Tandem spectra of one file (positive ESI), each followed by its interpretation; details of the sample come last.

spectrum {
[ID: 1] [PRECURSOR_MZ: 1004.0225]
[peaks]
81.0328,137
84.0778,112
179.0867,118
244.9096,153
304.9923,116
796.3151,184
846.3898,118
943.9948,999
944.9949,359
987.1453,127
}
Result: Losses from the precursor: C2H4O2 to 943.9948. It comes off at 13.8 min.

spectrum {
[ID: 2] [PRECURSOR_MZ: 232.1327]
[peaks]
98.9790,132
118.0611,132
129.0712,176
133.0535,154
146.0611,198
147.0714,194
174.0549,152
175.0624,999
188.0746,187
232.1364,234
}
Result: C14H18NO2+; most likely C14H17NO2 as [M+H]+. No structure assigned. It comes off at 5.8 min.

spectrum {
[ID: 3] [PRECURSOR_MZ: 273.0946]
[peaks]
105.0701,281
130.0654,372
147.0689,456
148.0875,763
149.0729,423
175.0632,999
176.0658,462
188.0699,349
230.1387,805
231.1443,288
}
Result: Low-mass fragments fit 105.0701 C8H9+. It comes off at 11.9 min.

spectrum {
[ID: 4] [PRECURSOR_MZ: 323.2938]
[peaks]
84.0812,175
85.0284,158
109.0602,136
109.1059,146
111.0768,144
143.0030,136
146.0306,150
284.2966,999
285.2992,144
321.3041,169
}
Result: Low-mass fragments fit 85.0284 C4H5O2+, 84.0812 C5H10N+. It comes off at 10.2 min.

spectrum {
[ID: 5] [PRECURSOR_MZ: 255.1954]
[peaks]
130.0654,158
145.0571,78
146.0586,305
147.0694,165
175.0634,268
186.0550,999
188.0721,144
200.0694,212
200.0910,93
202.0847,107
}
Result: Tentative composition C15H27O3+. A better scan would help confirm this. Much of the strong signal is not assigned to this ion. It comes off at 6.3 min.

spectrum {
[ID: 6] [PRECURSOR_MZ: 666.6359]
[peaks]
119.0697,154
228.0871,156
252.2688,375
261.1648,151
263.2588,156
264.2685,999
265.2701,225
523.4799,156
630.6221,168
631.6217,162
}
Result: Candidate ion formulas, none certain: C42H84NO4+ (score 0.25, explains 55%). Low-mass fragments fit 119.0697 C5H11O3+. It comes off at 10.3 min.

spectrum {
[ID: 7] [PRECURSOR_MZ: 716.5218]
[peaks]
95.0869,165
125.1339,170
155.1699,156
205.1043,156
247.0860,167
370.3426,197
489.4173,174
575.5046,999 C37H67O4+
576.5141,367 C33H71NO4P+
578.5112,211 C36H68NO4+
}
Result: Tentative composition C39H75NO8P+. Class: Glycerophospholipids. Confidence 0.84. It comes off at 11.6 min.

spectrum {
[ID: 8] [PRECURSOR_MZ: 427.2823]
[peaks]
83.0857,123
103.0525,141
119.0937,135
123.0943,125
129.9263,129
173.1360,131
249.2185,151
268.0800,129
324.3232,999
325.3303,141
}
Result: Low-mass fragments fit 83.0857 C6H11+. It comes off at 8.5 min.

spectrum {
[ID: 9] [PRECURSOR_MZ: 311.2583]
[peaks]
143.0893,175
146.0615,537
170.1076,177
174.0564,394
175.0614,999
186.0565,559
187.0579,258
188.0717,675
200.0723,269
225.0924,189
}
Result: Tentative composition C19H35O3+. Much of the strong signal is not assigned to this ion. It comes off at 8.7 min.

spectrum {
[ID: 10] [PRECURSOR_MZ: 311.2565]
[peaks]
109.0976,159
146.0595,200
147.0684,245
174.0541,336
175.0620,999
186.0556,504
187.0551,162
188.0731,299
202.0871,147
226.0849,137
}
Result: Not annotated. It comes off at 7.8 min.

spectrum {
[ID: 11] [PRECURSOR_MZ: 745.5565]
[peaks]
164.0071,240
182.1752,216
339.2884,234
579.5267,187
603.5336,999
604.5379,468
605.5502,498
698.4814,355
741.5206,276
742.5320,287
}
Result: Unknown. It comes off at 12.7 min.

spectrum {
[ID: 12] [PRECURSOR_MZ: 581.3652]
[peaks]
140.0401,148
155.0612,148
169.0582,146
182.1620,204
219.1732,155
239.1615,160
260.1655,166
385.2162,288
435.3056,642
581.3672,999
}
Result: Losses from the precursor: C6H10O4 to 435.3056. It comes off at 8.7 min.

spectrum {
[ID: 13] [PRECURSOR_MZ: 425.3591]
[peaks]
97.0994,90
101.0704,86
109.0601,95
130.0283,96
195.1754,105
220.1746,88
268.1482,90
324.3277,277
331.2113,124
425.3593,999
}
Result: Low-mass fragments fit 101.0704 C4H9N2O+. It comes off at 10.4 min.

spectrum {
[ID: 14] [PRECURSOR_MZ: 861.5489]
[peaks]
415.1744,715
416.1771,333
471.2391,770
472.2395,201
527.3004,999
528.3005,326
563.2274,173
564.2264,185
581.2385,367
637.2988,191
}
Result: No confident match or formula. It comes off at 10.4 min.

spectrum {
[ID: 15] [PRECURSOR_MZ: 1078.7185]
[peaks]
153.9664,131
171.1344,161
189.1505,357 C13H19N+•
197.1542,175 C12H21O2+
199.1809,129
351.2692,118 C25H35O+
385.2968,365
386.2959,114 C29H38+•
550.3850,116
553.3308,999
}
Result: C56H104NO18+; most likely C28H50O9 as [2M+NH4]+. No structure assigned. This ion alone may not settle the call. Confidence 0.86. It comes off at 8.0 min.

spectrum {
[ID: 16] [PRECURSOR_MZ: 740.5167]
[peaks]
120.9660,465
164.0082,823 C2H8NNaO4P+
288.1880,214
577.5229,629
599.5005,999 C37H68NaO4+
600.5024,249
603.5370,356
697.4783,588 C37H71NaO8P+ (loss of C2H5N)
698.4782,330
740.5180,963 precursor
}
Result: Probably PE 34:1, C39H76NO8P, as [M+Na]+. Confidence 0.74. It comes off at 12.4 min.

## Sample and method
Sample origin: Pseudomonas aeruginosa
Mass spectrometer: maXis
Study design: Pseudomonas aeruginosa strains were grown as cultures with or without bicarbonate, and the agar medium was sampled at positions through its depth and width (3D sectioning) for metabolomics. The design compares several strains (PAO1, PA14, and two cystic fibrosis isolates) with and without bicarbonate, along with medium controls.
Sample: treatment: bicarbonate; strain: PA14
Title: Bicarbonate and Pseudomonas 3D
